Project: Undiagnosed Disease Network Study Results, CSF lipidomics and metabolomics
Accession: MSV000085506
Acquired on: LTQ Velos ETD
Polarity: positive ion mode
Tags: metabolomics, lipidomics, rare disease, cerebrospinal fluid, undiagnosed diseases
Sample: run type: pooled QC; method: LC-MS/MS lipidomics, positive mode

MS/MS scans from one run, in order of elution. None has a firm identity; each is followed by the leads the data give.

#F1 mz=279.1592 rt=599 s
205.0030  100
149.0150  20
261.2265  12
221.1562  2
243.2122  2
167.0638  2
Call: The ion is C16H23O4+. This scan alone may not settle the call. Some main peaks are unassigned, so the spectrum may be mixed.

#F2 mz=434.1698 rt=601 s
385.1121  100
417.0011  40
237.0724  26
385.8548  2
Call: Ion formula probably C22H26F2N3O2S+. This scan alone may not settle the call. Some main peaks are unassigned, so the spectrum may be mixed.

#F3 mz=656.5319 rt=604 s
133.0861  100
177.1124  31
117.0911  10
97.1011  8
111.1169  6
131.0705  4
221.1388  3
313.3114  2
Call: [M+NH4]+ of C34H70O10; a weak lead is CCCCCCCCCCCCCCCCOCCOCCOCCOCCOCCOCCOCCOCCOCCO or something close to it.
Possible structures for C34H70O10 [M+NH4]+ (probability): CCCCCCCCCCCCCCCCOCCOCCOCCOCCOCCOCCOCCOCCOCCO, p=0.63 | something else, p=0.37
Peaks: 117.0911 C6H13O2+ | 111.1169 C8H15+ | 97.1011 C7H13+

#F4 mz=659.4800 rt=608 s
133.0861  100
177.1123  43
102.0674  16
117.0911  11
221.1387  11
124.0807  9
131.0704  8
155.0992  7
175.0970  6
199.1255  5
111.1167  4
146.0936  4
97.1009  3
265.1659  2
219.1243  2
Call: Low-mass fragments fit 133.0861 C6H13O3+, 131.0704 C6H11O3+, 117.0911 C6H13O2+.

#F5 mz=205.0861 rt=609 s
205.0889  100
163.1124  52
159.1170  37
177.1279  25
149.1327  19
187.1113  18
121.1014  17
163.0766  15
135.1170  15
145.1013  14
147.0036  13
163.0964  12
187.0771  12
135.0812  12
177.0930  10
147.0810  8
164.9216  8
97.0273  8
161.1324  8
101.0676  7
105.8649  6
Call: Ion formula probably C12H13O3+. This scan alone may not settle the call.

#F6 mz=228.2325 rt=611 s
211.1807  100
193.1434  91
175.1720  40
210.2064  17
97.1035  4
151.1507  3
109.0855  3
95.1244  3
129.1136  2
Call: Ion formula probably C14H30NO+. This scan alone may not settle the call. Some main peaks are unassigned, so the spectrum may be mixed.

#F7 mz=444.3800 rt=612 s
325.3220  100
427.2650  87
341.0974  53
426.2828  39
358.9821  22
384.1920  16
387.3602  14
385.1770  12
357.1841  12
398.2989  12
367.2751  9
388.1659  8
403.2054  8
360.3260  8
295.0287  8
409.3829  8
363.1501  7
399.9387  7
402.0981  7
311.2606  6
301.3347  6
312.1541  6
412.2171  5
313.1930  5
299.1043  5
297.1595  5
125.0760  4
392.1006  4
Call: Likely siloxane background ion. This scan alone may not settle the call.

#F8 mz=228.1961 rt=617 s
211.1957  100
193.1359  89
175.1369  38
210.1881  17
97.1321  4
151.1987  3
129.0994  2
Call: The ion is C13H26NO2+. This scan alone may not settle the call. Some main peaks are unassigned, so the spectrum may be mixed.

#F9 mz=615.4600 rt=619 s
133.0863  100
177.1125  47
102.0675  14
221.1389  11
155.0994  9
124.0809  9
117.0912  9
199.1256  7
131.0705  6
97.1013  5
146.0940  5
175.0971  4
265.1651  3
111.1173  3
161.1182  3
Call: Low-mass fragments fit 133.0863 C6H13O3+, 131.0705 C6H11O3+, 117.0912 C6H13O2+.

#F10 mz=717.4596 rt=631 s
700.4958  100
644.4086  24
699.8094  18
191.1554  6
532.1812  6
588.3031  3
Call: Ion formula probably C42H61N4O6+. This scan alone may not settle the call. Some main peaks are unassigned, so the spectrum may be mixed.

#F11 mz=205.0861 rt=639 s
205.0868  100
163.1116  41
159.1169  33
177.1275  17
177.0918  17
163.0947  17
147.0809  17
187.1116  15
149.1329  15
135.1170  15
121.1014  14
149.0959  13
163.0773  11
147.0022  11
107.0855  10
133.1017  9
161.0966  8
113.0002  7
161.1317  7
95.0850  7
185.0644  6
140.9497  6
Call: Ion formula probably C12H13O3+. This scan alone may not settle the call.

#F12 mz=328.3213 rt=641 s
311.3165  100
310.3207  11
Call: The ion is C20H42NO2+. This scan alone may not settle the call.

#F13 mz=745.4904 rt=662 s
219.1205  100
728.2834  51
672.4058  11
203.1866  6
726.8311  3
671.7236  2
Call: Ion formula probably C44H65N4O6+. Another ion of the same compound would help confirm this.

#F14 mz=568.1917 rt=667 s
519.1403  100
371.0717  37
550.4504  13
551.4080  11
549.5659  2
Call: Likely siloxane background ion. This scan alone may not settle the call.

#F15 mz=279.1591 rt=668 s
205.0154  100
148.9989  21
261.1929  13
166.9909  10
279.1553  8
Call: Ion formula probably C16H23O4+. This scan alone may not settle the call. Some main peaks are unassigned, so the spectrum may be mixed.

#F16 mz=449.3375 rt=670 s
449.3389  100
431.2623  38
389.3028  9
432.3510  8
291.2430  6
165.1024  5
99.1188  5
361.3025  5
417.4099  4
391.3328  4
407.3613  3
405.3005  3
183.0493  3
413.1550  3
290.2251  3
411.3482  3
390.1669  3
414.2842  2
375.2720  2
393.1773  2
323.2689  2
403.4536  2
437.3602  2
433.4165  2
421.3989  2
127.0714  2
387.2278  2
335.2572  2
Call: Ion formula probably C26H45N2O4+. This scan alone may not settle the call.

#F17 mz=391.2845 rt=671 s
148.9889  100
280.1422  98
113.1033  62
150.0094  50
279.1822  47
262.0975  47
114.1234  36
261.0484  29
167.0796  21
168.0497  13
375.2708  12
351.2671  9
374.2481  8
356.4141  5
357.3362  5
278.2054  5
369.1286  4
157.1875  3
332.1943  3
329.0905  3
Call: Ion formula probably C24H39O4+. This scan alone may not settle the call. Some main peaks are unassigned, so the spectrum may be mixed.

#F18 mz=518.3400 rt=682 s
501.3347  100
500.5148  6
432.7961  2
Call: Ion formula probably C30H49NO4P+. Another ion of the same compound would help confirm this.

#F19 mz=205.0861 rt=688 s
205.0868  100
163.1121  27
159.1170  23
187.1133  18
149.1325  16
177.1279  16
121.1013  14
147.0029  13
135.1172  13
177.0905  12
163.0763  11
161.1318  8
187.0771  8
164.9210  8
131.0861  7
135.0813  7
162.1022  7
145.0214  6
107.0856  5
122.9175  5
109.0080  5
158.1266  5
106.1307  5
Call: Ion formula probably C12H13O3+. This scan alone may not settle the call.
